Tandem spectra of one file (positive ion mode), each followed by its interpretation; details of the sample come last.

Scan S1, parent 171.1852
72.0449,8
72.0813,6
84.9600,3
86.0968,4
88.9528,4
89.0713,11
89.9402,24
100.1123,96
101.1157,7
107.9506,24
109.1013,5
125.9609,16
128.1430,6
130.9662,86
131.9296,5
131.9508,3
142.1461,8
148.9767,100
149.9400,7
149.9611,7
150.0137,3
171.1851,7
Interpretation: The ion is C10H23N2+. A better scan would help confirm this. Much of the strong signal is not assigned to this ion. Observed at 0.1 min.

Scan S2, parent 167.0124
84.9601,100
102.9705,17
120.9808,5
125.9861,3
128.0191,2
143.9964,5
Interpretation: Reads as calcium adduct ion (CaC5H7N2O2+). Estimated probability 0.89. Observed at 0.2 min.

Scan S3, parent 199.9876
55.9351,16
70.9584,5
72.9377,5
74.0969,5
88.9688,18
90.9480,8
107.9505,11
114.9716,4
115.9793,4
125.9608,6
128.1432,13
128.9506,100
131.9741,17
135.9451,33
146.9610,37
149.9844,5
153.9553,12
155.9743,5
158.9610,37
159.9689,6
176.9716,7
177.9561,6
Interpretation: Reads as inorganic or metal-containing ion. Estimated probability 0.80. Observed at 0.1 min.

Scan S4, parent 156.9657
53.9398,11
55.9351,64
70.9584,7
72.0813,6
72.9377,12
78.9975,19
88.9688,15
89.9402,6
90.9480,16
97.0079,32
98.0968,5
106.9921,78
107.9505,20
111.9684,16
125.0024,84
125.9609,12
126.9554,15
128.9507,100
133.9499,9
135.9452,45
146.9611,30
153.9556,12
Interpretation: Reads as inorganic or metal-containing ion. Estimated probability 0.80. Observed at 0.1 min.

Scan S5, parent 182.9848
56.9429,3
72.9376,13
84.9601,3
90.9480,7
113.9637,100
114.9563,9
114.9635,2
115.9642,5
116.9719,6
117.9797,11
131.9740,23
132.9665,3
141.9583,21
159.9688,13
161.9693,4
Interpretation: Reads as inorganic or metal-containing ion. Estimated probability 0.80. Observed at 0.2 min.

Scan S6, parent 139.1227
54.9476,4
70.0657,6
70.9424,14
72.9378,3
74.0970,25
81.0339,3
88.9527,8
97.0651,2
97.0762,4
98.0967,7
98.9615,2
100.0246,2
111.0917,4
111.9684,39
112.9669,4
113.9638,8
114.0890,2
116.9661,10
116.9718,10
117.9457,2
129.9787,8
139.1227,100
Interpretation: Best ion formula, uncertain: C8H15N2+. This ion alone may not settle the call. Observed at 0.2 min.

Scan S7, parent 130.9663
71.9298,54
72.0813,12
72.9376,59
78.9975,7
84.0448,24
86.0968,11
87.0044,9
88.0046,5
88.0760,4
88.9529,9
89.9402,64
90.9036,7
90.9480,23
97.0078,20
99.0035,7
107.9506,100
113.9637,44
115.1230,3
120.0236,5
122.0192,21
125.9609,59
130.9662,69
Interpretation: Reads as iron adduct ion (FeC2H5NO2+). Estimated probability 0.97. Observed at 0.1 min.

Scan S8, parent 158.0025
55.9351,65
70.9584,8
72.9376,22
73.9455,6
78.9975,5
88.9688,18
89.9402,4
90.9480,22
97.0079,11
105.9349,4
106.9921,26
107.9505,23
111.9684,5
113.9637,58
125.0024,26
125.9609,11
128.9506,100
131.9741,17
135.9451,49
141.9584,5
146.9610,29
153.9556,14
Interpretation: Reads as inorganic or metal-containing ion. Estimated probability 0.80. Observed at 0.1 min.

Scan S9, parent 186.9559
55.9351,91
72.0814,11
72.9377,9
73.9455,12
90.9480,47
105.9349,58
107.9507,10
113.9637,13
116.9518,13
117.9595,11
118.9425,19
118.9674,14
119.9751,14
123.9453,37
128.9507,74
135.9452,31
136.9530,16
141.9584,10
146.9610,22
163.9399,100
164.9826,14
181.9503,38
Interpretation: Reads as inorganic or metal-containing ion. Estimated probability 0.80. Observed at 0.1 min.

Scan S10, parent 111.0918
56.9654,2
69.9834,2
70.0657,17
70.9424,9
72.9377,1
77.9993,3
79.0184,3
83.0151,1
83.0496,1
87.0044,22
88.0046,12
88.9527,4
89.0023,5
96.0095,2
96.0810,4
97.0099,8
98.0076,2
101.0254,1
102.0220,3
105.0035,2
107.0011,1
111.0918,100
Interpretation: Best ion formula, uncertain: C6H11N2+. A better scan would help confirm this. Observed at 0.2 min.

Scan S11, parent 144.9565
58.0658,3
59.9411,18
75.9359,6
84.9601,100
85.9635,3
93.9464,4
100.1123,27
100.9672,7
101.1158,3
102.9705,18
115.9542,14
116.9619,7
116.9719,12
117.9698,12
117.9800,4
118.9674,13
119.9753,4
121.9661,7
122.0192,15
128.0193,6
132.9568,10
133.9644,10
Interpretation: Reads as inorganic or metal-containing ion. Estimated probability 0.80. Observed at 0.2 min.

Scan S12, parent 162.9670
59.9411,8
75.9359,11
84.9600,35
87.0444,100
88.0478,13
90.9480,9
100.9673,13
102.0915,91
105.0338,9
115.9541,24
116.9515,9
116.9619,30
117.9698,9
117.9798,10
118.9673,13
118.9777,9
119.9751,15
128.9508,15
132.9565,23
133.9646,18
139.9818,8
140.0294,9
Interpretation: Reads as inorganic or metal-containing ion. Estimated probability 0.80. Observed at 0.2 min.

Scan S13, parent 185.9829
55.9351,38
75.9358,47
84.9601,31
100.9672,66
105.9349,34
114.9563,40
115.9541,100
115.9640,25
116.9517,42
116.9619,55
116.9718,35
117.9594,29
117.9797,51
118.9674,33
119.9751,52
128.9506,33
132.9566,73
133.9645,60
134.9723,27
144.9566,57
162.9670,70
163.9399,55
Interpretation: Reads as inorganic or metal-containing ion. Estimated probability 0.80. Observed at 0.2 min.

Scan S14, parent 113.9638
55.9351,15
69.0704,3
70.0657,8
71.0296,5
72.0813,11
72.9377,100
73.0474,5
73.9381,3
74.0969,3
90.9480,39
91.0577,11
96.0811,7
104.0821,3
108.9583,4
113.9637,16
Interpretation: Reads as iron adduct ion (FeC2H4NO+). Estimated probability 0.97. Observed at 0.2 min.

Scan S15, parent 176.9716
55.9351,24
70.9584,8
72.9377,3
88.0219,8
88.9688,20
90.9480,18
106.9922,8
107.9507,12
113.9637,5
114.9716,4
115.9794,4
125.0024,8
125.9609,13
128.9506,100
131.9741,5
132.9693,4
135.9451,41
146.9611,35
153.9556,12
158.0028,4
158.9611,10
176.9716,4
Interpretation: Reads as inorganic or metal-containing ion. Estimated probability 0.80. Observed at 0.1 min.

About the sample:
Mass spectrometer: Q Exactive
Study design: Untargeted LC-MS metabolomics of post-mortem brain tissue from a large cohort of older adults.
Run details: run type: blank
Data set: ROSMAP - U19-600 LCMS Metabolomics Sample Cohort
Tags: brain
